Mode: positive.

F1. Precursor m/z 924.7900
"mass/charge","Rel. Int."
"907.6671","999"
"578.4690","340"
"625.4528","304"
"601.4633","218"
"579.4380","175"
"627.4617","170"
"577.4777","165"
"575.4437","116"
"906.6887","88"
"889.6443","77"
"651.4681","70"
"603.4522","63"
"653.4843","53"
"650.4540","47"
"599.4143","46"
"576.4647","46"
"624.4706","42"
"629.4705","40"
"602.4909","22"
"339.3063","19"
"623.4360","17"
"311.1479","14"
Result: Best ion formula, uncertain: C59H104NO6+. What was isolated is the M+2 isotope of that ion. tR 27.3 min.

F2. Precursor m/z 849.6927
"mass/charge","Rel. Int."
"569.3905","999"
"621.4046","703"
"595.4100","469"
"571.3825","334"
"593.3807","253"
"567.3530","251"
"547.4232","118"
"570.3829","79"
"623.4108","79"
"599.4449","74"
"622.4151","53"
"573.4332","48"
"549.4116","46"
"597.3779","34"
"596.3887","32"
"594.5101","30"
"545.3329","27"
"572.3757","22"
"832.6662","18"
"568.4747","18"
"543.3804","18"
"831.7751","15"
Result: Ion formula C53H94NaO6+; adduct and structure open. This scan alone may not settle the call. Much of the strong signal is not assigned to this ion. tR 26.7 min.

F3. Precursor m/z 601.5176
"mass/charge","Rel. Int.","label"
"601.5196","999","precursor"
"95.0853","324","C7H11+"
"109.1011","240","C8H13+"
"121.1012","177","C9H13+"
"263.2371","175","C18H31O+"
"135.1169","167","C10H15+"
"123.1169","139","C9H15+"
"265.2527","125","C18H33O+"
"97.1010","112","C7H13+"
"149.1326","102","C11H17+"
"93.0697","78","C7H9+"
"107.0855","75","C8H11+"
"545.4937","73","C36H65O3+"
"137.1325","71","C10H17+"
"163.1482","65","C12H19+"
"247.2422","61","C18H31+"
"111.1168","52","C8H15+"
"245.2264","51","C18H29+"
"133.1013","50","C10H13+"
"161.1325","50","C12H17+"
"151.1482","49","C11H19+"
"175.1481","43","C13H19+"
Result: Best ion formula, uncertain: C39H69O4+. tR 27.7 min.

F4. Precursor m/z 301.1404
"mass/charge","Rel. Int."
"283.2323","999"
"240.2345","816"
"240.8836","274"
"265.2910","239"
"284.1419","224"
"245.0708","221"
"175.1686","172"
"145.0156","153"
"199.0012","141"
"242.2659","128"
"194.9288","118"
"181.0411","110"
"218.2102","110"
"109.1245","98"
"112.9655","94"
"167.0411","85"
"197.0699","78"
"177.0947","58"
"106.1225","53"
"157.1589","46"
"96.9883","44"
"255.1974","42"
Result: Ion formula C16H22NaO4+; adduct and structure open. Another ion of the same compound would help confirm this. tR 26.9 min.

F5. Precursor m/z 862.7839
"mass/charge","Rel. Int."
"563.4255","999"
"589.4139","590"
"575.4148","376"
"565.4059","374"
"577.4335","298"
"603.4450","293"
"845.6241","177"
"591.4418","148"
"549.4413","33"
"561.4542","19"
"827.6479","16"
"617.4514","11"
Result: Best ion formula, uncertain: C54H104NO6+. This scan alone may not settle the call. Much of the strong signal is not assigned to this ion. tR 27.8 min.

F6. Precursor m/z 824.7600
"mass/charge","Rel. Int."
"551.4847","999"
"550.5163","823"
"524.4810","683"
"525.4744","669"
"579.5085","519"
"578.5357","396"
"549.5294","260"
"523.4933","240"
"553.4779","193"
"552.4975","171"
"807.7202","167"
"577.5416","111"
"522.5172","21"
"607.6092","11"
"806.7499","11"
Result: Best ion formula, uncertain: C51H100NO6+. What was isolated is the M+2 isotope of that ion. tR 27.6 min.

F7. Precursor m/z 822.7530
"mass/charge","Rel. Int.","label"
"549.5107","999",""
"523.4923","713",""
"577.5059","509","C36H67NO4+•"
"551.4750","196",""
"805.6580","87",""
"521.5306","16",""
"524.1942","12",""
Result: Best ion formula, uncertain: C51H100NO6+. This scan alone may not settle the call. tR 27.5 min.

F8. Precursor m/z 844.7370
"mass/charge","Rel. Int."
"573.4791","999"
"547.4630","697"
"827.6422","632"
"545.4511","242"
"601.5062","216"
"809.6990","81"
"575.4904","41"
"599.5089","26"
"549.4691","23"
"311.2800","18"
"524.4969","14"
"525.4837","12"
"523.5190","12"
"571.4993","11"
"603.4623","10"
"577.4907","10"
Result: Ion formula C53H98NO6+; adduct and structure open. tR 26.6 min.

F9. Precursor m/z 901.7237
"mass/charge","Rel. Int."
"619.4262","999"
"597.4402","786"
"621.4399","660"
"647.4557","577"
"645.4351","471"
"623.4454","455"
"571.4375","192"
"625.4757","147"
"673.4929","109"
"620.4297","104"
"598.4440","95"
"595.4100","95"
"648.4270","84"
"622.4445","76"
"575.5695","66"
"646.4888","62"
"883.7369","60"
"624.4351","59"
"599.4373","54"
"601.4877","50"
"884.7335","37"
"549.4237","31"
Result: Ion formula C57H98NaO6+; adduct and structure open. This scan alone may not settle the call. Much of the strong signal is not assigned to this ion. tR 27.0 min.

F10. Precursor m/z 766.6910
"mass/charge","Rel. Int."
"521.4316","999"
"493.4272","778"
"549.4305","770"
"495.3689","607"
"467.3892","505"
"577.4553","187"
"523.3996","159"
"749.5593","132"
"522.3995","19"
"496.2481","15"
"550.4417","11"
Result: Ion formula C47H92NO6+; adduct and structure open. Much of the strong signal is not assigned to this ion. tR 26.5 min.

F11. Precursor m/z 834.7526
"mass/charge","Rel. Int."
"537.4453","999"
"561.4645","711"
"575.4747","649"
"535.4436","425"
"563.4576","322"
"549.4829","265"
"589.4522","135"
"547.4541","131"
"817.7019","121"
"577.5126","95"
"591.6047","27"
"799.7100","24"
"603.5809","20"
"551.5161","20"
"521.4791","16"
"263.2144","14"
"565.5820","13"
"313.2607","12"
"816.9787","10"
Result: Ion formula C52H100NO6+; adduct and structure open. This scan alone may not settle the call. Much of the strong signal is not assigned to this ion. tR 27.4 min.

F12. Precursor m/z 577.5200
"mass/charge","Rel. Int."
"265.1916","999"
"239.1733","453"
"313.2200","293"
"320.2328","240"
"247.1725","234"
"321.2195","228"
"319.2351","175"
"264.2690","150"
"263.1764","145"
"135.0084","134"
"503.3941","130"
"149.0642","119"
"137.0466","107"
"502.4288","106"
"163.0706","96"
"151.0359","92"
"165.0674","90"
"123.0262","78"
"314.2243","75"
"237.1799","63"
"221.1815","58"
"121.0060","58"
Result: Ion formula C37H69O4+; adduct and structure open. This scan alone may not settle the call. Much of the strong signal is not assigned to this ion. tR 27.7 min.

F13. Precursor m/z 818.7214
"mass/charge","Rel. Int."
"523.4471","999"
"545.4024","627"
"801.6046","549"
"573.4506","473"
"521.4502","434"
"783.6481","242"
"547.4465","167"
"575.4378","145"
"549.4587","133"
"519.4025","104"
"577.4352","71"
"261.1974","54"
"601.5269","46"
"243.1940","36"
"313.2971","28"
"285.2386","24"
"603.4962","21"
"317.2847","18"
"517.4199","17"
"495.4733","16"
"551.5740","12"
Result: Ion formula C51H96NO6+; adduct and structure open. Much of the strong signal is not assigned to this ion. tR 26.8 min.

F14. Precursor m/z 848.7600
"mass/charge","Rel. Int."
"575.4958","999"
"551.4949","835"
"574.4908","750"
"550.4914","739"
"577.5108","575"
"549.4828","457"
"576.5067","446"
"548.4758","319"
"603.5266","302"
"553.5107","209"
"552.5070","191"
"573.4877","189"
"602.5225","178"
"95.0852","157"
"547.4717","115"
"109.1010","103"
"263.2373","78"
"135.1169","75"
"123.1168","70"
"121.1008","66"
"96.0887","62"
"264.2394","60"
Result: Ion formula C53H100NO6+; adduct and structure open. What was isolated is the M+2 isotope of that ion. tR 27.2 min.

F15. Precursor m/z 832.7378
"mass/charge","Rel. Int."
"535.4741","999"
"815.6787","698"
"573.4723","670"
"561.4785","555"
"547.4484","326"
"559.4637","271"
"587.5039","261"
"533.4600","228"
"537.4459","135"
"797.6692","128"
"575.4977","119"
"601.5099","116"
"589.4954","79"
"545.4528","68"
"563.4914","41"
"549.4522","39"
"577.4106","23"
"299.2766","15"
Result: Best ion formula, uncertain: C52H98NO6+. This scan alone may not settle the call. tR 26.9 min.

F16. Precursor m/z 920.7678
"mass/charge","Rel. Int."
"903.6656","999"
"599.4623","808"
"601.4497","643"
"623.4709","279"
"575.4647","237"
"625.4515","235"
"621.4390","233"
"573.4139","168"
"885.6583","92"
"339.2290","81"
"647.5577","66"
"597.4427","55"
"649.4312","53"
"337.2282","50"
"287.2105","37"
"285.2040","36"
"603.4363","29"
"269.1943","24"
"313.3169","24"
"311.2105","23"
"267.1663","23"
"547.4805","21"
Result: Best ion formula, uncertain: C59H102NO6+. tR 26.7 min.

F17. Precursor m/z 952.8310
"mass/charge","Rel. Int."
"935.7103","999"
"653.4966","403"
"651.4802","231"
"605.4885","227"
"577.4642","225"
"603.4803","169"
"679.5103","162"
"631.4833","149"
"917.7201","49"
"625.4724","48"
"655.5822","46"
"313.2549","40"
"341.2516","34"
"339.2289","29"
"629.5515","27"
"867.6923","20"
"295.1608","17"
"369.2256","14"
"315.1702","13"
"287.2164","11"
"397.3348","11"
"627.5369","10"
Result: Best ion formula, uncertain: C61H110NO6+. Much of the strong signal is not assigned to this ion. tR 27.9 min.

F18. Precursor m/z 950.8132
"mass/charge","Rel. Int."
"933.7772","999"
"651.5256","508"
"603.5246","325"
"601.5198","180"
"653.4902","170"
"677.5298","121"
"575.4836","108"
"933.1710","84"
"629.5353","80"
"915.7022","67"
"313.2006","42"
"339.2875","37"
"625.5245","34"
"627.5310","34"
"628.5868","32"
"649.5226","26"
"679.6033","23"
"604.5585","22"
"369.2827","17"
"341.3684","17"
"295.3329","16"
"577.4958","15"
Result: Ion formula C61H108NO6+; adduct and structure open. tR 27.5 min.

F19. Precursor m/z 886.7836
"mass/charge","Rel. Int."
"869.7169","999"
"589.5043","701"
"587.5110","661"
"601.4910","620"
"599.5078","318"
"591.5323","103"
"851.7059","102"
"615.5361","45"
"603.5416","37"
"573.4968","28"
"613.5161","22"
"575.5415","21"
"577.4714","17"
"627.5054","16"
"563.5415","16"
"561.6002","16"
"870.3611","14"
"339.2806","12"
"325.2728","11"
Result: Best ion formula, uncertain: C56H104NO6+. tR 27.4 min.

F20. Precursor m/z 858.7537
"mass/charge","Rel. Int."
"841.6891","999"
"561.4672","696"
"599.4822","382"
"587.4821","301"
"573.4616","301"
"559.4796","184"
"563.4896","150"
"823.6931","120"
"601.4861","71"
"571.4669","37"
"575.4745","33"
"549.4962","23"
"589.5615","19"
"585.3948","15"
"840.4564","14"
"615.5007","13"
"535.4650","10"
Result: Best ion formula, uncertain: C54H100NO6+. This scan alone may not settle the call. Much of the strong signal is not assigned to this ion. tR 26.9 min.

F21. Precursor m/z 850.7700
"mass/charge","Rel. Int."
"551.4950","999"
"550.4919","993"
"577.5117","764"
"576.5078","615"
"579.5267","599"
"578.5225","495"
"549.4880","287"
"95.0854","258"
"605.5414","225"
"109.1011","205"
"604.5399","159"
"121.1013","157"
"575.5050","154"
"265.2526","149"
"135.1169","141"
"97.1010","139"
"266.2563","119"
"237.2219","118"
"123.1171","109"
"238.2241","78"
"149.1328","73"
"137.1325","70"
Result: Low-mass fragments fit 149.1328 C11H17+, 137.1325 C10H17+, 135.1169 C10H15+, 123.1171 C9H15+, 121.1013 C9H13+, 109.1011 C8H13+, 97.1010 C7H13+, 95.0854 C7H11+. No confident formula. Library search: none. tR 27.5 min.

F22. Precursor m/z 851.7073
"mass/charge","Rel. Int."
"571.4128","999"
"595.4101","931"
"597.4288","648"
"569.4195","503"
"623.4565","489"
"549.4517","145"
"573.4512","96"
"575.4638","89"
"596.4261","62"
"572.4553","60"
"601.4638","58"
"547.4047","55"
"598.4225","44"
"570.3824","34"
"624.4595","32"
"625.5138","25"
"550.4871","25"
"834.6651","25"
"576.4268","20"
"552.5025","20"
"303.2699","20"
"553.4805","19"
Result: Best ion formula, uncertain: C53H96NaO6+. This scan alone may not settle the call. Much of the strong signal is not assigned to this ion. tR 27.2 min.

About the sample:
Organism or sample type: Homo sapiens
MS platform: LTQ Velos ETD
Run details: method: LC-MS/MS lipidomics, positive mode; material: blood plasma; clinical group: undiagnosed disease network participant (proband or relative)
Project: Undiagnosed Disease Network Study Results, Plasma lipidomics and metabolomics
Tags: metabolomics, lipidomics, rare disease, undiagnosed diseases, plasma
